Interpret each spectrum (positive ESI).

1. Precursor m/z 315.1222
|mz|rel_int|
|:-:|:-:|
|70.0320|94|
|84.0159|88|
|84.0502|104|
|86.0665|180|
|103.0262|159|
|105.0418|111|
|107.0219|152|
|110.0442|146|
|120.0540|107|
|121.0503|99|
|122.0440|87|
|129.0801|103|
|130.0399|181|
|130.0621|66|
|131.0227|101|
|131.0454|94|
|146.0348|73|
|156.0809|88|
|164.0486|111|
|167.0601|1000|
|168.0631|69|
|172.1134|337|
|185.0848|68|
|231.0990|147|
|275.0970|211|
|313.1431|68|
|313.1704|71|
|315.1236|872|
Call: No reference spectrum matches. Formula: undetermined. Low-mass fragments fit 156.0809 C11H10N+, 130.0399 C7H4N3+. Observed at 156 s.

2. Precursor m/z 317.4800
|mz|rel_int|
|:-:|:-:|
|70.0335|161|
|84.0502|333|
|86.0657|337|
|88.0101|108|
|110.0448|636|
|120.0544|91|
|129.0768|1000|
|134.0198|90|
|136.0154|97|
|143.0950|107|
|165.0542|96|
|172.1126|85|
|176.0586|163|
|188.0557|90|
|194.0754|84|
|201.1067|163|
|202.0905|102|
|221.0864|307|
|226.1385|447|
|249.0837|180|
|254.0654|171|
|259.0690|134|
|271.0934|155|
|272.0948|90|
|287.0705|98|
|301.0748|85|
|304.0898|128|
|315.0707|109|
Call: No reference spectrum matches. Formula: undetermined. Observed at 137 s.

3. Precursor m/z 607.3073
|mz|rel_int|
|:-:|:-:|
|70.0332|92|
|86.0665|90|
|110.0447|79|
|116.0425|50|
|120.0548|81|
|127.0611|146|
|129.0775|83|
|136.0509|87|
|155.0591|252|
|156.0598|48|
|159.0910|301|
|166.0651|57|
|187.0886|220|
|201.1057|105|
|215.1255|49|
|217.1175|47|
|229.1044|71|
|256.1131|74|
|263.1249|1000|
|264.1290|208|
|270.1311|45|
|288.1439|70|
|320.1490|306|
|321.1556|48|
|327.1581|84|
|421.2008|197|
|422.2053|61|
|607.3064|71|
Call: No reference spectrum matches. Formula: undetermined. Low-mass fragments fit 159.0910 C10H11N2+, 120.0548 C6H6N3+. Commonly read as 159.0910 (tryptophan immonium), though other structures fit. Observed at 172 s.

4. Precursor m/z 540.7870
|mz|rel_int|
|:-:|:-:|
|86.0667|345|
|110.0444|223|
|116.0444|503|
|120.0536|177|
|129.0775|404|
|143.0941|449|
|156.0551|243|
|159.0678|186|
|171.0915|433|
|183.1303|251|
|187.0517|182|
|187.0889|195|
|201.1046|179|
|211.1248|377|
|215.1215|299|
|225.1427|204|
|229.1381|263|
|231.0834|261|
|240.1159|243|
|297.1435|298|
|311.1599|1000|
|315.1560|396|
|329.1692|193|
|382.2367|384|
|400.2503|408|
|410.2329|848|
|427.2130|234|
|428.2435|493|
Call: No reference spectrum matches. Formula: undetermined. Low-mass fragments fit 171.0915 C11H11N2+, 156.0551 C9H6N3+. Observed at 161 s.

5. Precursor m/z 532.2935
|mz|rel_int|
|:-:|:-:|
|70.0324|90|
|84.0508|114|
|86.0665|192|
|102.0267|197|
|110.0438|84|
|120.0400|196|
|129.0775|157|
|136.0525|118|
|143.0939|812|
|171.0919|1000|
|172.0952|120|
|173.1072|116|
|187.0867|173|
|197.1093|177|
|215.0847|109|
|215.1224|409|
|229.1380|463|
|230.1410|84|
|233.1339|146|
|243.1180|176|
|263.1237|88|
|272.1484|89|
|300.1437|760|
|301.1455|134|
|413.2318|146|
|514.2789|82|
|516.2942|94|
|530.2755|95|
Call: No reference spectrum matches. Formula: undetermined. Low-mass fragments fit 173.1072 C11H13N2+, 171.0919 C11H11N2+. Observed at 161 s.

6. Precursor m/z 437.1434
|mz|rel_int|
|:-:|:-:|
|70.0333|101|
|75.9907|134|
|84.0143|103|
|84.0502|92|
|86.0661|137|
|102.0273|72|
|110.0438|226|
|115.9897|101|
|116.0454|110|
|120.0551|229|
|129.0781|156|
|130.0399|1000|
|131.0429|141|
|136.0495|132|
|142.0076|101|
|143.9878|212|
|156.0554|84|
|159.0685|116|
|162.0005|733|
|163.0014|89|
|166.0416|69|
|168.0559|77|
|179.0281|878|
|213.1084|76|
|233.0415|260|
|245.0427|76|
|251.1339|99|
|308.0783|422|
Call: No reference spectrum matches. Formula: undetermined. Low-mass fragments fit 156.0554 C9H6N3+, 130.0399 C7H4N3+, 120.0551 C6H6N3+. Observed at 169 s.

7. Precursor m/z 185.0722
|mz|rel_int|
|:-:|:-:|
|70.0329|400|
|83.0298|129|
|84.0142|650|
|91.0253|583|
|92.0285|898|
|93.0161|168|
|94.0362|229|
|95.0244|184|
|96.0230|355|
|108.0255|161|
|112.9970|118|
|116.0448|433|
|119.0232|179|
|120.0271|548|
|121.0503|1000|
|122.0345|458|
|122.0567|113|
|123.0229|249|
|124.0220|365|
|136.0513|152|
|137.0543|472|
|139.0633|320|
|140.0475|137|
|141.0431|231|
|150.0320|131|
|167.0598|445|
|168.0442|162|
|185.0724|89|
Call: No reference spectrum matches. Formula: undetermined. Losses from the precursor: NH3 to 168.0442. Observed at 21 s.

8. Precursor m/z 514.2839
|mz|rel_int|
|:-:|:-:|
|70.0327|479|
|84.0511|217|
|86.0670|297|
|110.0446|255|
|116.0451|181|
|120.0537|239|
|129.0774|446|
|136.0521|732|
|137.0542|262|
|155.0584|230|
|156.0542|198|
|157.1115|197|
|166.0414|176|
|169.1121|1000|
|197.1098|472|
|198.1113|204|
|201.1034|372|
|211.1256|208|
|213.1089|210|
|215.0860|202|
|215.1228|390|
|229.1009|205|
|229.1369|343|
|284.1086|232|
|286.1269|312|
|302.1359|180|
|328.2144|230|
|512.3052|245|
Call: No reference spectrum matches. Formula: undetermined. Observed at 163 s.

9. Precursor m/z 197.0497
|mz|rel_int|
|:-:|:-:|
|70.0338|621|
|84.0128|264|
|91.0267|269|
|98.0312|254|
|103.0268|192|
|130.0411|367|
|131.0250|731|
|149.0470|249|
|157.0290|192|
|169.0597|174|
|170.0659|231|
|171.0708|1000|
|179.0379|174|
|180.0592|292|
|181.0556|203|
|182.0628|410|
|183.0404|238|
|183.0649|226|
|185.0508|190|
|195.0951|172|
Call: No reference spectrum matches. Formula: undetermined. Losses from the precursor: H2O to 179.0379, CH4S to 149.0470. Observed at 148 s.

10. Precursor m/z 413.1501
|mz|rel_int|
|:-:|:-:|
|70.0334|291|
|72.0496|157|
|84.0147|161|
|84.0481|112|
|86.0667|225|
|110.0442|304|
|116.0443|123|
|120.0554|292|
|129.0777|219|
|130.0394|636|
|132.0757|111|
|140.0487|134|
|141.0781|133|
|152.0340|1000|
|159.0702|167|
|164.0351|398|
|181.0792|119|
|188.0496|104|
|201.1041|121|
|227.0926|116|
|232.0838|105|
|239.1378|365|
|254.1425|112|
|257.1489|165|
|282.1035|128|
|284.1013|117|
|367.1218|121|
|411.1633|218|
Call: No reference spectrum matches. Formula: undetermined. Low-mass fragments fit 130.0394 C7H4N3+, 120.0554 C6H6N3+. Observed at 171 s.

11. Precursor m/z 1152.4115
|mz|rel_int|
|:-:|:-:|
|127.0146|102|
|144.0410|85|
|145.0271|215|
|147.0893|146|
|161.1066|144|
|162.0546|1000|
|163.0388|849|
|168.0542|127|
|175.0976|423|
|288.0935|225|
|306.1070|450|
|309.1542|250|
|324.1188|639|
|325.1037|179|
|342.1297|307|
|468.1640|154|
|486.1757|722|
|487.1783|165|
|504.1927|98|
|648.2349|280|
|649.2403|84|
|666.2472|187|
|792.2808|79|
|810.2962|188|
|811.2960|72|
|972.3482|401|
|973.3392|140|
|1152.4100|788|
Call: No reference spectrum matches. Formula: undetermined. Losses from the precursor: C6H12O6 to 972.3482. Low-mass fragments fit 161.1066 C10H13N2+. Observed at 14 s.

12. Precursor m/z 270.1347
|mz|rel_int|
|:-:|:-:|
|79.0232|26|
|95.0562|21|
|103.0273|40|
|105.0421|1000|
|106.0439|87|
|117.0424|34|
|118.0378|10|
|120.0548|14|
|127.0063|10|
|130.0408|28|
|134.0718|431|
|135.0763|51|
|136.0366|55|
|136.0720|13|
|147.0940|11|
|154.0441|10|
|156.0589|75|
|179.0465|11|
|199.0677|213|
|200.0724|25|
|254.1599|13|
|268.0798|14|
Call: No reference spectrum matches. Candidate ion formulas, none certain: C13H20NO5+, score 0.56. Observed at 188 s.

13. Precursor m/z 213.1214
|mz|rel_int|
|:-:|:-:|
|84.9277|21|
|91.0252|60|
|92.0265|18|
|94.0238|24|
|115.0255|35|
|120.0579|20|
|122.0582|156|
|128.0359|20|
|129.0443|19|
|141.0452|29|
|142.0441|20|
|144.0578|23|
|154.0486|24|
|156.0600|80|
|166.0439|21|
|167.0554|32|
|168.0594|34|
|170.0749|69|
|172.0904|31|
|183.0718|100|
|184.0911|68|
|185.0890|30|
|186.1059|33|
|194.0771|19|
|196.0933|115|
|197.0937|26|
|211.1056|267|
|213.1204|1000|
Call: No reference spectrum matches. Formula: undetermined. Losses from the precursor: NH3 to 196.0933, C2H4 to 185.0890, C3H9NO2 to 122.0582. Observed at 190 s.

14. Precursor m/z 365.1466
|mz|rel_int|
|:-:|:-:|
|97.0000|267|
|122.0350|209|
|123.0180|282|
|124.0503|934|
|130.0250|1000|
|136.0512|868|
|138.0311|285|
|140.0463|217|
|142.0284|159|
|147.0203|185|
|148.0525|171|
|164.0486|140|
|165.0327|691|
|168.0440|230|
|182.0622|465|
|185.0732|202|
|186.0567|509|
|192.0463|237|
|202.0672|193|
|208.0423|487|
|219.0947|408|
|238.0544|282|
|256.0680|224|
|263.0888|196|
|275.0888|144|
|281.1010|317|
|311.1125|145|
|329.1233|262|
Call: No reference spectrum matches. Formula: undetermined. Losses from the precursor: 2 H2O to 329.1233. Low-mass fragments fit 124.0503 C5H6N3O+, 123.0180 C5H3N2O2+. Observed at 21 s.

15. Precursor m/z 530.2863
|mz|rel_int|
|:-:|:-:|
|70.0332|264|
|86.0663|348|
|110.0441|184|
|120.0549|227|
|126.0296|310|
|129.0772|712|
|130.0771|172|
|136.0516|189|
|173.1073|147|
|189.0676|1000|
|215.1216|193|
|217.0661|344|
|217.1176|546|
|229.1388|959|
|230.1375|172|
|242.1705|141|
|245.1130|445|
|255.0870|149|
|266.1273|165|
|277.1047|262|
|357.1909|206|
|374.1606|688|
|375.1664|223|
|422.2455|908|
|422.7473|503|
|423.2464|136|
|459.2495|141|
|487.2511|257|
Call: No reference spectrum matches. Formula: undetermined. Low-mass fragments fit 173.1073 C11H13N2+, 120.0549 C6H6N3+. Observed at 187 s.

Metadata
Source: Coprinopsis atramentaria
Instrument: impact HD
Material: mushroom fruiting body tissue
Setting: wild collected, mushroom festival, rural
Extract: methanol
Dataset: Mount Pisgah Mushrooms 2019 Samples
Repository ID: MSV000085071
